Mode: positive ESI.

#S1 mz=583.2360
139.0745, 1; 143.0849, 1 [C11H11+]; 201.1256, 4; 202.1290, 1; 223.1111, 1 [C16H15O+]; 261.1074, 1 [C13H18NaO4+]; 261.1531, 1; 285.0159, 1; 343.1484, 2 [C18H24NaO5+]; 345.1316, 2 [C17H22NaO6+]; 346.1582, 1; 403.1803, 2 [C15H31O12+ loss of C11H9NaO]; 405.1786, 1; 463.1947, 6; 464.1965, 1; 523.2127, 16 [C24H36NaO11+ loss of C2H4O2]; 524.2163, 5; 525.2148, 1; 580.3657, 2; 581.2174, 1; 581.2948, 1; 581.3604, 1; 583.2371, 100 [C26H40NaO13+ precursor]
Assignment: Best ion formula, uncertain: C26H40NaO13+. This scan alone may not settle the call. (p = 0.71). RT = 3.6 min

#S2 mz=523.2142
117.0650, 3; 158.1015, 2; 173.1030, 2; 201.1246, 3; 223.1039, 2; 261.1098, 5; 261.1453, 2; 279.1767, 2 [C13H27O6+]; 283.1295, 3; 283.1519, 2; 285.1046, 2; 296.2586, 2; 311.0634, 2; 343.1455, 3; 356.0944, 2; 403.1703, 7; 404.1746, 4; 405.1838, 2 [C20H30NaO7+ loss of C4H6O4]; 415.1476, 2; 463.1955, 28; 464.2020, 11; 489.3045, 2; 520.2944, 2; 520.3231, 4; 520.3649, 2; 521.2806, 7; 521.3430, 11; 523.2137, 100 [C24H36NaO11+ precursor]
Assignment: Best ion formula, uncertain: C24H36NaO11+. (p = 0.66). RT = 3.6 min

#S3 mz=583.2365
115.0459, 1; 125.0561, 1; 129.0684, 1; 143.0821, 1; 157.0981, 1; 201.1270, 5 [C14H17O+]; 219.0477, 1; 219.1365, 1; 245.1395, 1; 261.1079, 1 [C13H18NaO4+]; 261.1466, 1; 267.1534, 1; 283.1262, 1 [C16H20NaO3+]; 337.0993, 1 [C9H21O13+]; 338.1213, 1; 343.1536, 2 [C18H24NaO5+]; 403.1747, 3 [C20H28NaO7+ loss of C6H12O6]; 404.1764, 1; 463.1909, 9; 464.1955, 4; 523.2155, 21; 524.2162, 9; 525.2120, 1; 526.2305, 1; 580.3465, 1; 581.2663, 1; 581.3629, 2; 583.2360, 100 [C26H40NaO13+ precursor]
Assignment: Best ion formula, uncertain: C26H40NaO13+. (p = 0.72). RT = 3.6 min

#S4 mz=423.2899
149.0567, 3; 183.1699, 3; 240.2320, 100 [C15H30NO+ loss of C5H13NO4S]; 241.2354, 13; 421.2595, 5; 423.2887, 55 [C20H43N2O5S+ precursor]
Assignment: [M+H]+ of C20H42N2O5S; probably CCCCCCCCCCCC(=O)NCCC[N+](C)(C)CC(O)CS(=O)(=O)[O-] or a near isomer. Likely class: Fatty Acyls. (p = 0.77). RT = 3.6 min.
Structure candidates for C20H42N2O5S [M+H]+, most likely first: CCCCCCCCCCCC(=O)NCCC[N+](C)(C)CC(O)CS(=O)(=O)[O-] (77%) | none of these (23%)

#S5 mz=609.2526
147.1014, 1 [C7H15O3+]; 159.1154, 1; 185.1353, 1; 227.1405, 3; 228.1473, 1; 249.1234, 1 [C16H18NaO+]; 293.1800, 1; 305.1769, 1; 309.1465, 1; 337.1026, 1; 365.1387, 1; 369.1660, 1 [C20H26NaO5+]; 407.2080, 1 [C22H31O7+]; 429.1858, 2 [C22H30NaO7+ loss of C6H12O6]; 430.1941, 1; 489.2087, 4; 490.2150, 2; 529.2666, 1 [C26H41O11+ loss of C2HNaO2]; 549.2323, 14; 550.2355, 3; 551.2413, 1; 606.2680, 1; 606.3375, 1; 606.4050, 1; 607.2397, 1; 607.3177, 1; 607.3821, 1; 609.2523, 100 [C28H42NaO13+ precursor]
Assignment: Likely formula C28H42O13 ([M+Na]+, ion C28H42NaO13+). This scan alone may not settle the call. (p = 0.90). RT = 3.7 min

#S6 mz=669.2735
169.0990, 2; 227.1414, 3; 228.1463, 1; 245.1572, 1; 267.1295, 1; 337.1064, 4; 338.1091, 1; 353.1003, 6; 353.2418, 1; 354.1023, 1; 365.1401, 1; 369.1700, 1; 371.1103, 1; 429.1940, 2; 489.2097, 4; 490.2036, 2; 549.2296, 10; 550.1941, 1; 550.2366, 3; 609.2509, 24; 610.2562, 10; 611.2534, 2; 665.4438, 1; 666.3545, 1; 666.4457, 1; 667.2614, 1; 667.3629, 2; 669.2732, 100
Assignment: Mass differences fit C2H4O2 to 609.2509, C6H12O6 to 489.2097. RT = 3.7 min

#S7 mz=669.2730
169.1014, 1 [C13H13+]; 227.1408, 2; 228.1457, 1; 283.1581, 1; 287.1584, 1; 309.1461, 1; 335.1913, 1; 337.1056, 20; 337.1995, 1; 338.1086, 5; 339.1108, 1; 353.0997, 14; 354.1007, 3; 355.1059, 1; 369.1688, 1; 370.1607, 1; 429.1894, 1 [C22H30NaO7+]; 430.2002, 1; 489.2087, 2 [C24H34NaO9+ loss of C6H12O6]; 490.2129, 1; 549.2299, 6; 550.2351, 1; 609.2516, 15; 610.2531, 5; 611.2628, 1; 667.3480, 1; 669.2734, 100 [C30H46NaO15+ precursor]
Assignment: Best ion formula, uncertain: C30H46NaO15+. (p = 0.69). RT = 3.7 min

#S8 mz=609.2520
89.0533, 1; 133.0632, 1; 227.1421, 3 [C16H19O+]; 228.1467, 1; 249.1276, 1 [C18H17O+]; 261.1078, 1; 262.1124, 1; 267.1547, 1 [C13H24NaO4+]; 287.1609, 1; 287.1935, 1; 310.1440, 1; 351.2373, 1; 353.0973, 2; 354.1041, 1; 369.1691, 2 [C20H26NaO5+]; 370.1655, 1; 387.1985, 1; 429.2125, 1; 489.2092, 5; 490.2121, 1; 491.2237, 1; 549.2303, 18; 550.2325, 4; 551.2327, 1; 606.2856, 1; 607.3235, 2; 607.4167, 1; 609.2522, 100 [C28H42NaO13+ precursor]
Assignment: Likely formula C28H42O13 ([M+Na]+, ion C28H42NaO13+). This scan alone may not settle the call. (p = 0.90). RT = 3.7 min

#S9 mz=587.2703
95.0476, 21 [C6H7O+]; 143.0701, 9 [C7H11O3+]; 169.1014, 19 [C13H13+]; 185.1297, 13 [C14H17+]; 186.1349, 9; 209.1366, 9 [C9H21O5+]; 216.1181, 7; 227.1420, 100 [C16H19O+]; 228.1442, 19; 245.0995, 9 [C11H17O6+]; 261.1093, 27 [C15H17O4+]; 287.1633, 60 [C18H23O3+]; 288.1651, 13; 305.1734, 9 [C18H25O4+]; 347.1829, 20 [C20H27O5+]; 348.1989, 8; 349.1900, 8; 353.0980, 58; 354.1006, 9; 407.1853, 11; 464.1929, 6; 467.2303, 21 [C24H35O9+ loss of C4H8O4]; 524.2076, 11; 525.2163, 7; 527.2476, 17 [C26H39O11+ loss of C2H4O2]; 584.2381, 43; 585.2405, 14; 585.3518, 15
Assignment: Likely formula C28H42O13 ([M+H]+, ion C28H43O13+). This ion alone may not settle the call. (p = 0.83). RT = 3.7 min

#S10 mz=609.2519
97.0969, 1; 143.0817, 1; 163.0758, 2 [C10H11O2+]; 227.1349, 4; 245.1497, 1 [C14H22NaO2+]; 261.1068, 2 [C13H18NaO4+]; 283.1431, 1; 289.1599, 2; 293.1707, 2; 309.1497, 3; 335.2017, 2 [C16H31O7+]; 337.1070, 2 [C11H22NaO10+]; 369.0867, 3; 369.1763, 3 [C15H29O10+]; 387.2262, 1; 429.1836, 4 [C22H30NaO7+ loss of C6H12O6]; 430.1918, 2; 489.2119, 7; 490.2135, 4; 518.1394, 1; 549.2299, 26; 550.2384, 9; 551.2400, 2; 551.4869, 1; 553.2555, 2 [C26H42NaO11+ loss of C2O2]; 607.3538, 4; 607.4357, 1; 609.2517, 100 [C28H42NaO13+ precursor]
Assignment: Best ion formula, uncertain: C28H42NaO13+. (p = 0.84). RT = 3.8 min.
Structure candidates for C28H42O13 [M+Na]+, most likely first: Taxumairol O, CC(=O)OC1CC2(O)C(O)C3C(O)(CO)C(O)CC(OC(C)=O)C3(C)C(OC(C)=O)C(OC(C)=O)C(=C1C)C2(C)C (10%) | none of these (90%)

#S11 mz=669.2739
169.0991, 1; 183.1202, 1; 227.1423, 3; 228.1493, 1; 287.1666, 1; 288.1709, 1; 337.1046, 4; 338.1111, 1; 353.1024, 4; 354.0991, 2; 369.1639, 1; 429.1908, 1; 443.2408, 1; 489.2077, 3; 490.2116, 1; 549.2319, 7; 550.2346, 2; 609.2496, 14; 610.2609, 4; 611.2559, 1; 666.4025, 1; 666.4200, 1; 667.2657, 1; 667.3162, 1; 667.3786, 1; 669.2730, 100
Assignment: Mass differences fit C2H4O2 to 609.2496, C6H12O6 to 489.2077. RT = 3.8 min

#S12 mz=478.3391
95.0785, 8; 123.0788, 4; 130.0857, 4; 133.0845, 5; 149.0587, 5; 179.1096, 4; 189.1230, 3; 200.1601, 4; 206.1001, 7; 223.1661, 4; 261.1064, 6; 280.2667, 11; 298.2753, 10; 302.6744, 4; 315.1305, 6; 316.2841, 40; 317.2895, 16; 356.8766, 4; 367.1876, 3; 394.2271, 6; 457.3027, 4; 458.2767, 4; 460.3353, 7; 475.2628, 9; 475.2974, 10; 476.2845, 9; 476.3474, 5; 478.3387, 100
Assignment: Best ion formula, uncertain: C24H48NO8+. This scan alone may not settle the call. RT = 3.8 min

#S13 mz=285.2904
85.0571, 3; 111.0768, 3; 134.0993, 2; 159.0548, 3; 163.0238, 2; 190.2399, 3; 191.1044, 3; 202.1107, 2; 217.0697, 2; 227.1051, 3; 232.0948, 4; 238.9911, 3; 240.2308, 100 [C15H30NO+ loss of C2H7N]; 241.2305, 11; 241.7964, 4; 242.8717, 3; 245.0646, 3; 246.1106, 3; 265.8952, 2; 267.1995, 6; 268.1973, 4; 269.1764, 2; 275.1213, 3; 285.2873, 79 [C17H37N2O+ precursor]
Assignment: Best ion formula, uncertain: C17H37N2O+. (p = 0.57). RT = 3.8 min.
Structure candidates for C17H36N2O [M+H]+, most likely first: N-[3-(Dimethylamino)propyl]dodecanamide, CCCCCCCCCCCC(=O)NCCCN(C)C (32%) | N-[2-(dimethylamino)ethyl]tridecanamide, CCCCCCCCCCCCC(=O)NCCN(C)C (7%) | none of these (61%)

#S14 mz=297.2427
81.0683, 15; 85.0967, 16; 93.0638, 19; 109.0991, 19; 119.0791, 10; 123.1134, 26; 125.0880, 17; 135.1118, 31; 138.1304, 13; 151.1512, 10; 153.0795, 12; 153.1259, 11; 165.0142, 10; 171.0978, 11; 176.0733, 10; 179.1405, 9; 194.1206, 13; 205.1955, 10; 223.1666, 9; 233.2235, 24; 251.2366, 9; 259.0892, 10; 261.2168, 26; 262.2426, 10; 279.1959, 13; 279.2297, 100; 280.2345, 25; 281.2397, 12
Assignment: Composition C18H33O3+; not identified further. Much of the strong signal is not assigned to this ion. RT = 3.8 min

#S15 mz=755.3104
133.0968, 1; 195.1180, 1 [C15H15+]; 196.1206, 1; 253.1529, 3 [C16H22NaO+]; 254.1600, 1; 313.1805, 1 [C20H25O3+]; 314.1842, 1; 335.1578, 1 [C20H24NaO3+]; 443.2067, 1; 455.2072, 2; 515.2242, 1; 575.2473, 2; 576.2413, 1; 577.2357, 1; 635.2662, 4; 636.2717, 2; 637.2725, 1; 695.2883, 15; 696.2925, 7; 697.3051, 2; 739.4655, 1; 753.2911, 1; 753.3737, 1; 753.4431, 1; 753.4931, 1; 755.3086, 100 [C34H52NaO17+ precursor]
Assignment: Best ion formula, uncertain: C34H52NaO17+. (p = 0.67). RT = 3.8 min

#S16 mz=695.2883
127.0736, 1; 169.0967, 1; 210.1410, 1; 243.1226, 1 [C12H19O5+]; 253.1583, 4 [C18H21O+]; 254.1621, 1; 313.1889, 1; 337.1055, 2; 351.2158, 1; 365.1296, 1; 373.1996, 1; 379.2224, 1; 381.2161, 1; 383.1613, 1; 455.2002, 2 [C24H32NaO7+]; 515.2262, 2; 575.2421, 6; 576.2454, 2; 576.2877, 1; 577.2554, 1 [C28H42NaO11+ loss of C4H6O4]; 635.2683, 19; 636.2697, 6; 637.2664, 1; 692.4075, 2; 693.2640, 1; 693.3611, 1; 693.4466, 2; 695.2864, 100 [C32H48NaO15+ precursor]
Assignment: Best ion formula, uncertain: C32H48NaO15+. This scan alone may not settle the call. (p = 0.79). RT = 3.8 min

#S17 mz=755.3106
195.1166, 1 [C15H15+]; 253.1566, 2; 254.1639, 1; 313.1795, 1 [C20H25O3+]; 373.1982, 1; 455.2077, 1; 515.2278, 1; 575.2468, 2; 576.2419, 1; 635.2697, 4; 636.2747, 3; 695.2888, 14; 696.2925, 5; 697.2932, 1; 755.3096, 100 [C34H52NaO17+ precursor]
Assignment: Best ion formula, uncertain: C34H52NaO17+. This scan alone may not settle the call. (p = 0.72). RT = 3.8 min

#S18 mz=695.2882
253.1573, 5; 275.1391, 1; 313.1817, 1; 337.2337, 1; 365.1329, 2; 371.2098, 1; 377.1947, 1; 379.2069, 1; 381.1232, 1; 381.2217, 1; 383.1616, 2; 402.1916, 1; 455.2032, 3; 515.2250, 3 [C26H36NaO9+ loss of C6H12O6]; 516.2306, 2; 575.2491, 4; 576.2455, 2; 576.2714, 2; 615.2576, 1; 635.2670, 18; 636.2683, 6; 637.2792, 1; 651.5809, 1; 692.3685, 1; 693.2767, 1; 693.3857, 2; 693.4485, 1; 695.2886, 100 [C32H48NaO15+ precursor]
Assignment: Best ion formula, uncertain: C32H48NaO15+. (p = 0.82). RT = 3.9 min

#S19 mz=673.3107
95.0441, 12; 95.0787, 11; 125.0562, 12; 143.0813, 11; 173.0967, 11 [C12H13O+]; 187.1074, 11; 211.1463, 10 [C16H19+]; 235.1455, 15 [C18H19+]; 243.1182, 10 [C19H15+]; 253.1591, 74 [C18H21O+]; 254.1591, 18; 255.1639, 12; 313.1793, 100 [C20H25O3+]; 314.1829, 17; 359.1472, 14 [C20H23O6+]; 370.1957, 11; 373.2057, 37 [C15H33O10+]; 374.2077, 15; 487.2525, 14 [C24H39O10+ loss of C8H10O5]; 553.2739, 16; 610.2533, 15; 611.2492, 13; 613.2820, 22 [C30H45O13+ loss of C2H4O2]; 669.2815, 12; 670.2785, 87; 671.2769, 27; 671.3818, 11; 671.4650, 10
Assignment: Best ion formula, uncertain: C32H49O15+. This ion alone may not settle the call. (p = 0.69). RT = 3.9 min

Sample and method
Species: Homo sapiens
Acquired on: maXis
Material: skin
Clinical group: healthy
Data set: DrugMetabolism
Keywords: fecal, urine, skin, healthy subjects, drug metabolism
